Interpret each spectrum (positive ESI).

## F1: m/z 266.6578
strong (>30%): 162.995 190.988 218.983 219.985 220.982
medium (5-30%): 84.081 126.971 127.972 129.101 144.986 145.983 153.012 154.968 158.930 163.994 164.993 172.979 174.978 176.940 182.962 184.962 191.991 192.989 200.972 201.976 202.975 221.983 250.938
Likely inorganic or metal-containing ion. (p = 0.80). Observed at 0.2 min.

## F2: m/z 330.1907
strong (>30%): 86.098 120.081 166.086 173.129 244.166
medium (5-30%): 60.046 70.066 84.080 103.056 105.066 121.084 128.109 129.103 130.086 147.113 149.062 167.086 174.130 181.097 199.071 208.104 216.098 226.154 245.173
Low-mass fragments fit 147.113 C6H15N2O2+, 129.103 C6H13N2O+, 120.081 C8H10N+, 105.066 C3H9N2O2+, 70.066 C4H8N+. Observed at 0.5 min.

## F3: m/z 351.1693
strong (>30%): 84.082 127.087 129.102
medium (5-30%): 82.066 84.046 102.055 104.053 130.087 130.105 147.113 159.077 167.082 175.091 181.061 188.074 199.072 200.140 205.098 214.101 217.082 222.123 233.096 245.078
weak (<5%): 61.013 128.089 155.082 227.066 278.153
Low-mass fragments fit 159.077 C6H11N2O3+, 147.113 C6H15N2O2+, 130.087 C6H12NO2+, 129.102 C6H13N2O+, 127.087 C6H11N2O+, 102.055 C4H8NO2+, 84.082 C5H10N+. Observed at 0.6 min.

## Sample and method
Source given for the study: food metagenome
Acquired on: maXis
Study design: A reference collection of about 3500 food and beverage samples from the Global FoodOmics Project, analysed by untargeted LC-MS/MS to support a food-specific spectral search tool. The runs are not arranged as a controlled experiment with comparison groups.
This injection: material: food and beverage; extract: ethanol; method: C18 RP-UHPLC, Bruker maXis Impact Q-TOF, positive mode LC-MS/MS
Dataset: Global Foodomics dataset 3500
